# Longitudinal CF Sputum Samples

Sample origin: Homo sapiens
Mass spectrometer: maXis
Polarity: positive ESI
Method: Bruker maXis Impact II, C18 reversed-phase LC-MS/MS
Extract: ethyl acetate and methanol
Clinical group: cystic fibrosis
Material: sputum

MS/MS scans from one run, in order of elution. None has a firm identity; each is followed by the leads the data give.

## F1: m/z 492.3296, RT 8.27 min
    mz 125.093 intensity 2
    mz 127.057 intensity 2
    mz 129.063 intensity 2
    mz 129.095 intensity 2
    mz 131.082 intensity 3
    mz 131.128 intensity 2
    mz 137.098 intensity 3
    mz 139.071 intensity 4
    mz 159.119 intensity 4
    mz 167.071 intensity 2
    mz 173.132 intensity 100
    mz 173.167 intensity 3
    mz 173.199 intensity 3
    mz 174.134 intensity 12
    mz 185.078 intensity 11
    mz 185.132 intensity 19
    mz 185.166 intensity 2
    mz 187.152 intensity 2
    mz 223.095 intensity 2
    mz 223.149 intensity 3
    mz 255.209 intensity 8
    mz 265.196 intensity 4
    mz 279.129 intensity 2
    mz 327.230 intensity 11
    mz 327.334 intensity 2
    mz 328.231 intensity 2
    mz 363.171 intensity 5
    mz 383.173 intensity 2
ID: Likely formula C28H42O6 ([M+NH4]+, ion C28H46NO6+). A better scan would help confirm this. Confidence 0.89.
Structure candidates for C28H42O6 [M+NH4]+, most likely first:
- CC(=O)OCCOCCOCCOC(=O)C1(C)CCCC2(C)c3ccc(C(C)C)cc3CCC12 (in silico): 0.17
- none of these: 0.83
Fragment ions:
- 173.132: C13H17+
- 185.132: C14H17+
- 255.209: C19H27+
- 327.230: C22H31O2+

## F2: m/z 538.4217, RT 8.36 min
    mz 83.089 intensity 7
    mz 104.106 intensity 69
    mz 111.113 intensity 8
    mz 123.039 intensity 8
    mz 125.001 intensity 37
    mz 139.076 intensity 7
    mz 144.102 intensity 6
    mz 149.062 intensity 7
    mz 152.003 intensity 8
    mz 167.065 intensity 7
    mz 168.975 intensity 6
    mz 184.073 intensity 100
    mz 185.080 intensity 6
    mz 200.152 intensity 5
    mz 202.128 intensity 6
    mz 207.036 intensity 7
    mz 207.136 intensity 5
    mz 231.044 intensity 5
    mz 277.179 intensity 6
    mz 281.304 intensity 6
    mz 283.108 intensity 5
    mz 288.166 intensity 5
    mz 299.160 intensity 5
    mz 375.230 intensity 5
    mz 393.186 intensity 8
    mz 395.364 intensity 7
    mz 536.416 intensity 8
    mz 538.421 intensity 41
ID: Likely formula C28H60NO6P ([M+H]+, ion C28H61NO6P+). Confidence 0.82.
Fragment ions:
- 104.106: C5H14NO+
- 207.136: C13H19O2+
- 277.179: C17H25O3+
- 299.160: C12H28O6P+

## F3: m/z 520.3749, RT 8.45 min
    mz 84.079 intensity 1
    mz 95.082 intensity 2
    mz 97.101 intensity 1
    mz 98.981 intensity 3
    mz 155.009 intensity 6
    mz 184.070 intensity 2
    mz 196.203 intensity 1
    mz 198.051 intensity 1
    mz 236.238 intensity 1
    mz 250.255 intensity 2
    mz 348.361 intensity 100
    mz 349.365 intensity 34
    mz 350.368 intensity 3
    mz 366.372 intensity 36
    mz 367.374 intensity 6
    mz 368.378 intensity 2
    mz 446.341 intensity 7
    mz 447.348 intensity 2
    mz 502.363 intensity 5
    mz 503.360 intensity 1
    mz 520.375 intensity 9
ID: Likely the lipid LPE O-22:2 (C27H54NO6P, [M+H]+). Confidence 0.89.
Fragment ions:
- 155.009: C3H8O5P+
- 348.361: C24H46N+
- 366.372: C24H48NO+
- 502.363: C27H53NO5P+ (loss of H2O)
- 520.375: C27H55NO6P+ (precursor)

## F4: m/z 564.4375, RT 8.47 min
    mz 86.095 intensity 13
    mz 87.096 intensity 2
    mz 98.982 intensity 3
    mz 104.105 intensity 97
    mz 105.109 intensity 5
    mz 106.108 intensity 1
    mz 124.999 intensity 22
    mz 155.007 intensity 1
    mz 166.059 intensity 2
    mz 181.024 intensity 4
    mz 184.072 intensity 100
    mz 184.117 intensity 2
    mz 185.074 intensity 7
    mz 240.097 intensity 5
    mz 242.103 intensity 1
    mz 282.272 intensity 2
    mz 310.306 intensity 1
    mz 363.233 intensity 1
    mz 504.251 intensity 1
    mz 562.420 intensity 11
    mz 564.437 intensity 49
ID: Tentatively the lipid LPC O-22:1 (C30H62NO6P, [M+H]+). Confidence 0.94.
Fragment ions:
- 86.095: C5H12N+
- 104.105: C5H14NO+
- 124.999: C2H6O4P+
- 240.097: C8H19NO5P+
- 564.437: C30H63NO6P+ (precursor)

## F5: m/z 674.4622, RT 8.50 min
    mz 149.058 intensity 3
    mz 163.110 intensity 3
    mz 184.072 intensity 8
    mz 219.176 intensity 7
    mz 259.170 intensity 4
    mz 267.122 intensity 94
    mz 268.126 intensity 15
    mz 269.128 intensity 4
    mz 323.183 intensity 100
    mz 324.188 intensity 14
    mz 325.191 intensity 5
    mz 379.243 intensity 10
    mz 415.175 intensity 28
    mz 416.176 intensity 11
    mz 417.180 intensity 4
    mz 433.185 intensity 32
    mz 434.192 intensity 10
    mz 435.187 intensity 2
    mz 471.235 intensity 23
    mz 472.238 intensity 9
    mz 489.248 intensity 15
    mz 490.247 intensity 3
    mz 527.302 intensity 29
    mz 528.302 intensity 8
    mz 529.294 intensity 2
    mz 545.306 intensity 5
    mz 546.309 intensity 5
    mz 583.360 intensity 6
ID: Likely CC(C)(C)c1cc(CCC(=O)OCC(CO)(CO)COC(=O)CCc2cc(C(C)(C)C)c(O)c(C(C)(C)C)c2)cc(C(C)(C)C)c1O (C39H60O8, [M+NH4]+). Confidence 0.78.
Structure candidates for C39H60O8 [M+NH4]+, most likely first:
- CC(C)(C)c1cc(CCC(=O)OCC(CO)(CO)COC(=O)CCc2cc(C(C)(C)C)c(O)c(C(C)(C)C)c2)cc(C(C)(C)C)c1O: 0.78
- none of these: 0.22
Fragment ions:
- 267.122: C14H19O5+
- 323.183: C18H27O5+
- 379.243: C22H35O5+
- 433.185: C23H29O8+
- 545.306: C31H45O8+

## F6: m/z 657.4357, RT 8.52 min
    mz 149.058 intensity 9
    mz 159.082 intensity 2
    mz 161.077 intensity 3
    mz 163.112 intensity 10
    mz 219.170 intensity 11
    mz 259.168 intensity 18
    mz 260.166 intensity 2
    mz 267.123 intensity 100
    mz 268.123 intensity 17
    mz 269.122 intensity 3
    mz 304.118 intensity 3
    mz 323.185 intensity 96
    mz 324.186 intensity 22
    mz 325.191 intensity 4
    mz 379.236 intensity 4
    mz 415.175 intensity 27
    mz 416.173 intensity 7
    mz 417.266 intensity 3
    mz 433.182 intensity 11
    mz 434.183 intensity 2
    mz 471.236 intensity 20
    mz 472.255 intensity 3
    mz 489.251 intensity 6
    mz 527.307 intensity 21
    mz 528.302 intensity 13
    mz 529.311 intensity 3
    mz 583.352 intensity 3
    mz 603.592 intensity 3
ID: Best ion formula, uncertain: C39H61O8+. A better scan would help confirm this.

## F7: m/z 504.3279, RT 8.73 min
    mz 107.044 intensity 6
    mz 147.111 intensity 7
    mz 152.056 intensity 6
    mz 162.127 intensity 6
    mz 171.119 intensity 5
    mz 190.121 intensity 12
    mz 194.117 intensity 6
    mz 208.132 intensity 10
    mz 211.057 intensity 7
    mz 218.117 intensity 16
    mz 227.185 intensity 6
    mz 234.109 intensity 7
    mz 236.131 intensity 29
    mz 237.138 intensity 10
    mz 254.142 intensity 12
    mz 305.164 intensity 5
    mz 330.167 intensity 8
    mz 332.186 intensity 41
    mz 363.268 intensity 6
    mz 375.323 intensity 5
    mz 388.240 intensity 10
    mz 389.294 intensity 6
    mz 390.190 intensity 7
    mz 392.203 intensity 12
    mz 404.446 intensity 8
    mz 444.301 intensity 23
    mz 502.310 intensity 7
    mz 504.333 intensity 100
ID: Fragments with one fitting formula: 162.127 C11H16N+, 147.111 C6H15N2O2+. No formula scored well. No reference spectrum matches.

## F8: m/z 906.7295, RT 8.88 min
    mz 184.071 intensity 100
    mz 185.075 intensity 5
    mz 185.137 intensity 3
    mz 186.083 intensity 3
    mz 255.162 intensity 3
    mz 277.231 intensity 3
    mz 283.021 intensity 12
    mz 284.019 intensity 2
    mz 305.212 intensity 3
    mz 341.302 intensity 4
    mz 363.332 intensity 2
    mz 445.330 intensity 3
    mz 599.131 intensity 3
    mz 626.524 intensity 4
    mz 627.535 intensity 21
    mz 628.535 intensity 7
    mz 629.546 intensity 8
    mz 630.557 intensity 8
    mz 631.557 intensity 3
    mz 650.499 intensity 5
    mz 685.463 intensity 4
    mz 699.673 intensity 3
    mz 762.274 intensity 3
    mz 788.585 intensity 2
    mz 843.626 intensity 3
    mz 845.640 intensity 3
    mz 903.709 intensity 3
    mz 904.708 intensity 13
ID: Likely the lipid PC O-46:5 (C54H100NO7P, [M+H]+). Confidence 0.75.
Fragment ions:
- 341.302: C21H41O3+
- 629.546: C41H73O4+
- 630.557: C37H77NO4P+

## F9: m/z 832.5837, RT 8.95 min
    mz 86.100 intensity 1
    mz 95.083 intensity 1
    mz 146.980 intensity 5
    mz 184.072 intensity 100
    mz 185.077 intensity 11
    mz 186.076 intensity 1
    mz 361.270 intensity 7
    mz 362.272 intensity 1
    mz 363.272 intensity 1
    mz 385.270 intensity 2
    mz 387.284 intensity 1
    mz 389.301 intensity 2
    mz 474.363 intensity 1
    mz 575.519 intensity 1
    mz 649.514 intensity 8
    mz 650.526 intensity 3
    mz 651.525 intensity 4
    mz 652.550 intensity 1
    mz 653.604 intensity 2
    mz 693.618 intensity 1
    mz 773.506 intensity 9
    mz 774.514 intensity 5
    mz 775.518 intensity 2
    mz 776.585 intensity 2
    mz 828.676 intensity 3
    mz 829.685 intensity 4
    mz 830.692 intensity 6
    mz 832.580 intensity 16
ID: Likely the lipid PC 40:7 (C48H82NO8P, [M+H]+). Confidence 0.73.
Fragment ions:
- 361.270: C23H37O3+
- 773.506: C45H74O8P+ (loss of C3H9N)
- 832.580: C48H83NO8P+ (precursor)

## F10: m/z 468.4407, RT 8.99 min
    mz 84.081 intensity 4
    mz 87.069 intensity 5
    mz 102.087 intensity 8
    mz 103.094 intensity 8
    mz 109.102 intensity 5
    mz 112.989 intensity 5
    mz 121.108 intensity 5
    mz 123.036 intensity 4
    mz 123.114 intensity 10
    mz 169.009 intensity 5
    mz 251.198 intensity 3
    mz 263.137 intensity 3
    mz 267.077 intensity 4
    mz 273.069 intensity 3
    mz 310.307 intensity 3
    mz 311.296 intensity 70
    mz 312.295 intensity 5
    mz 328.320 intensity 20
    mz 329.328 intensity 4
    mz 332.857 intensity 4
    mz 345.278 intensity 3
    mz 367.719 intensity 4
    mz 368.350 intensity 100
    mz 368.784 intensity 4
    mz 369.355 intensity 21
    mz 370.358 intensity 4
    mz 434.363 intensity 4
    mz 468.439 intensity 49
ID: [M+H]+ of C29H57NO3; probably CCCCCCCCCCCCCCCCCC(=O)OCCN1C(C)(C)CC(O)CC1(C)C or a near isomer. Likely class: Fatty Acyls. A better scan would help confirm this. Confidence 0.71.
Structure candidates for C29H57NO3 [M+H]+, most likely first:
- CCCCCCCCCCCCCCCCCC(=O)OCCN1C(C)(C)CC(O)CC1(C)C: 0.71
- none of these: 0.29
Fragment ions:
- 328.320: C20H42NO2+
- 368.350: C23H46NO2+
- 468.439: C29H58NO3+ (precursor)

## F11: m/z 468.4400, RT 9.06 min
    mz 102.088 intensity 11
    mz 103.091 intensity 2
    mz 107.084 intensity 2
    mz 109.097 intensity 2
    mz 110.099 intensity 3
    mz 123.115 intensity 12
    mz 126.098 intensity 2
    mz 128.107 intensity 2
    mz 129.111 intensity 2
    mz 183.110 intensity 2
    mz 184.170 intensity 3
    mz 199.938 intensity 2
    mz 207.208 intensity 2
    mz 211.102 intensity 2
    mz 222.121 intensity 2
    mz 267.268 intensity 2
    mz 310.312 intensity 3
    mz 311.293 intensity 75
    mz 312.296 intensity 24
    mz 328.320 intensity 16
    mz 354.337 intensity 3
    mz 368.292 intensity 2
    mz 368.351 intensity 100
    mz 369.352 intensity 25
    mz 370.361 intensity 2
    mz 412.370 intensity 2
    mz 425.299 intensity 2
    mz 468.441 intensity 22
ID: [M+H]+ of C29H57NO3; a weak lead is CCCCCCCCCCCCCCCCCC(=O)OCCN1C(C)(C)CC(O)CC1(C)C or something close to it. A better scan would help confirm this. Confidence 0.70.
Structure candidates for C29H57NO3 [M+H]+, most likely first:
- CCCCCCCCCCCCCCCCCC(=O)OCCN1C(C)(C)CC(O)CC1(C)C: 0.70
- none of these: 0.30
Fragment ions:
- 311.293: C20H39O2+
- 328.320: C20H42NO2+
- 368.351: C23H46NO2+
- 468.441: C29H58NO3+ (precursor)

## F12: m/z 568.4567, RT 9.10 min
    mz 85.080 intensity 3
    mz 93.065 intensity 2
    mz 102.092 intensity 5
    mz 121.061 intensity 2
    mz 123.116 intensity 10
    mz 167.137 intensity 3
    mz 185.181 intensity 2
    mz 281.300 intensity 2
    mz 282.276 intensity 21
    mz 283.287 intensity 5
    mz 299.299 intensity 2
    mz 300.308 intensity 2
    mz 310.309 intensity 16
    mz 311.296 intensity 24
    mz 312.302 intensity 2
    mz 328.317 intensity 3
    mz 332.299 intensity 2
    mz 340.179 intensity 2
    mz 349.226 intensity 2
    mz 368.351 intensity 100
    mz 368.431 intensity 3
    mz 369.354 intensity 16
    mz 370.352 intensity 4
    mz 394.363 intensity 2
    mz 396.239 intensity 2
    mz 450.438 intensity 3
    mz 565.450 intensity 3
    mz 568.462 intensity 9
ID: Likely formula C33H61NO6 ([M+H]+, ion C33H62NO6+). A better scan would help confirm this. Confidence 0.82.
Structure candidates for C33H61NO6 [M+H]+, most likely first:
- CCCCCCCCCCCCCCCCCC(=O)OCCN1C(C)(C)CC(OC(=O)CCC(=O)O)CC1(C)C (in silico): 0.18
- none of these: 0.82
Fragment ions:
- 123.116: C9H15+
- 282.276: C18H36NO+
- 310.309: C20H40NO+
- 368.351: C23H46NO2+

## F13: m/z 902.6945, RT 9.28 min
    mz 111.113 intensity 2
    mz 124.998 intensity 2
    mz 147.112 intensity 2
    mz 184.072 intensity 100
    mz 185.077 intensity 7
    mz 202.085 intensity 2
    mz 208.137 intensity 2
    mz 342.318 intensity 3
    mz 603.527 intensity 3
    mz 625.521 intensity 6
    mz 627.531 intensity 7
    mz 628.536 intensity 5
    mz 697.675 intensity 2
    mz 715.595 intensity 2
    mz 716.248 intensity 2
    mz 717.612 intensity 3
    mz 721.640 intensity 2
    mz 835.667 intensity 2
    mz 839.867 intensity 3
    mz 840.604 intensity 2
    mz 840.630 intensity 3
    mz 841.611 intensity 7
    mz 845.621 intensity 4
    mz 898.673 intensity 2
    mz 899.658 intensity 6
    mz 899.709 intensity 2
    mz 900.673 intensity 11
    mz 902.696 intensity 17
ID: Best ion formula, uncertain: C54H97NO7P+. Confidence 0.67.
Fragment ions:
- 627.531: C41H71O4+
- 628.536: C37H75NO4P+
- 902.696: C54H97NO7P+ (precursor)

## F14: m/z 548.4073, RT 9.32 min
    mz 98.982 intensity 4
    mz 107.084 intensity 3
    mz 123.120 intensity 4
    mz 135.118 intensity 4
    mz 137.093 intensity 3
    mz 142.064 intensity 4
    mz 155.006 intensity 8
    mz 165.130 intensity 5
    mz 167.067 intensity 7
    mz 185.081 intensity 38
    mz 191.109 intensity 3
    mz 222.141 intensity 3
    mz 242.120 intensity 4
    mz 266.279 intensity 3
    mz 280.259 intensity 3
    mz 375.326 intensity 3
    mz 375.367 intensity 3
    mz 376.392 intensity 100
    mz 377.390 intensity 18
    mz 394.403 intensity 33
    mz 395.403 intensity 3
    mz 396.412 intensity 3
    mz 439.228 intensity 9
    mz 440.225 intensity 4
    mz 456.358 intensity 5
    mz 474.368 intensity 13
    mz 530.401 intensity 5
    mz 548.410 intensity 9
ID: Likely the lipid LPE O-24:2 (C29H58NO6P, [M+H]+). Confidence 0.75.
Fragment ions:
- 142.064: C10H8N+
- 376.392: C26H50N+
- 394.403: C26H52NO+
- 456.358: C26H51NO3P+ (loss of C3H8O3)
- 474.368: C26H53NO4P+ (loss of C3H6O2)

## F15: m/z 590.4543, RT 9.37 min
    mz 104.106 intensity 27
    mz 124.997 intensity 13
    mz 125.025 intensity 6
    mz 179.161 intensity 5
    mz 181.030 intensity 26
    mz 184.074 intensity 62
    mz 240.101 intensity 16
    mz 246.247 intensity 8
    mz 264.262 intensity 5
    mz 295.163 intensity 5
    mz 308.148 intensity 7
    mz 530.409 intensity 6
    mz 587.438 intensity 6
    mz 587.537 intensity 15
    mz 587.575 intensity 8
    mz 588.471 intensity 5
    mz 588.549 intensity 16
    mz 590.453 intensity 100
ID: Best ion formula, uncertain: C32H65NO6P+. A better scan would help confirm this.

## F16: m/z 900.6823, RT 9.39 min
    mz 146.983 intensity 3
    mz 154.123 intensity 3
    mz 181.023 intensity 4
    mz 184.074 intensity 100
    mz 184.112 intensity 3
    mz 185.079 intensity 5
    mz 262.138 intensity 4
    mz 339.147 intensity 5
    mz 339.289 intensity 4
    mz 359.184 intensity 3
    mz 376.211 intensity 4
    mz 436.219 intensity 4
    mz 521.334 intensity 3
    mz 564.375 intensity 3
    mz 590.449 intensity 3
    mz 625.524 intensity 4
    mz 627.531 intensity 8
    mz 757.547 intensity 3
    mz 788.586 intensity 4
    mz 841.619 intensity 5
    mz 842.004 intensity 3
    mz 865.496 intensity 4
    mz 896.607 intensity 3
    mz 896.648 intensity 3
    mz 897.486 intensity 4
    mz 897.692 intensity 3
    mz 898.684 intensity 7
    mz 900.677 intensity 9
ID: Best ion formula, uncertain: C54H95NO7P+. Confidence 0.58.
Fragment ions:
- 627.531: C41H71O4+
- 900.677: C54H95NO7P+ (precursor)

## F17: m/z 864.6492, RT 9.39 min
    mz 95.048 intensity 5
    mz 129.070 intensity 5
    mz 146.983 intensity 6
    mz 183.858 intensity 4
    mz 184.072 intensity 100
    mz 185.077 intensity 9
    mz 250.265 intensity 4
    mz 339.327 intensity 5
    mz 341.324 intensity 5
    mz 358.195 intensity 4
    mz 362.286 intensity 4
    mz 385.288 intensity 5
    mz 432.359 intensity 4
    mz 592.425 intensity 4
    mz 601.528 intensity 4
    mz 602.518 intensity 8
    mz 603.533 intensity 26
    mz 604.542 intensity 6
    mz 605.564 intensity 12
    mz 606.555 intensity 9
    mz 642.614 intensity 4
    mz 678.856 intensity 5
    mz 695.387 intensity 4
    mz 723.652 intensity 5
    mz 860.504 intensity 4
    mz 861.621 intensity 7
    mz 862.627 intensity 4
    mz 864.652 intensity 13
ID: Likely the lipid PC 42:5 (C50H90NO8P, [M+H]+). A better scan would help confirm this. Confidence 0.72.
Fragment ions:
- 95.048: C6H7O+
- 146.983: C4H4O4P+
- 358.195: C14H33NO7P+
- 385.288: C29H37+
- 601.528: C36H74O4P+
- 605.564: C43H73O+
- 864.652: C50H91NO8P+ (precursor)

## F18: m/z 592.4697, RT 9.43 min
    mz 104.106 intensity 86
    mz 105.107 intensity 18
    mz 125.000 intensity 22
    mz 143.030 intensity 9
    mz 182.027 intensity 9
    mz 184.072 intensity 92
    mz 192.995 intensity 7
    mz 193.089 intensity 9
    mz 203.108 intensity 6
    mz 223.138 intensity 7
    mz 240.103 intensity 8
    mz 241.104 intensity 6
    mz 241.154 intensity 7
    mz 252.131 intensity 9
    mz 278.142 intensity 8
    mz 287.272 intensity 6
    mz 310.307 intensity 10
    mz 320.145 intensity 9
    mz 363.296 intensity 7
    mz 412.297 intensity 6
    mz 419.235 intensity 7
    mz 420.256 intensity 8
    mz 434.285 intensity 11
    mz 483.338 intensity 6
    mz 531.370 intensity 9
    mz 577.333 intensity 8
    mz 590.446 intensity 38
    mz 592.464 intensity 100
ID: Likely the lipid LPC O-24:1 (C32H66NO6P, [M+H]+). Confidence 0.75.
Fragment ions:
- 104.106: C5H14NO+
- 241.154: C10H26O4P+
- 287.272: C21H35+
- 310.307: C20H40NO+
- 592.464: C32H67NO6P+ (precursor)

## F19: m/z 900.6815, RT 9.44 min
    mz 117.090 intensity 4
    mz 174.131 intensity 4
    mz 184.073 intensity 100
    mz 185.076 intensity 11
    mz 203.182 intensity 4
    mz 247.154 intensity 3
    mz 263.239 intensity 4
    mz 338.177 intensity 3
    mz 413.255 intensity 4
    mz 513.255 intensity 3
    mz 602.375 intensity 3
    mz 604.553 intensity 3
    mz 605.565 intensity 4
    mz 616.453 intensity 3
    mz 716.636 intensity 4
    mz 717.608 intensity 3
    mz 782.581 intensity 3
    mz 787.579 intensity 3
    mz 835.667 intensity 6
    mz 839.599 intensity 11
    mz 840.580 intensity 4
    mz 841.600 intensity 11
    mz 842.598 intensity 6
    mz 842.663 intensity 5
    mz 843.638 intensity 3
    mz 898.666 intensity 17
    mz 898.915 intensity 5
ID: Best ion formula, uncertain: C54H95NO7P+. A better scan would help confirm this. Confidence 0.73.
Fragment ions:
- 117.090: C6H13O2+
- 842.598: C50H85NO7P+ (loss of C4H10)
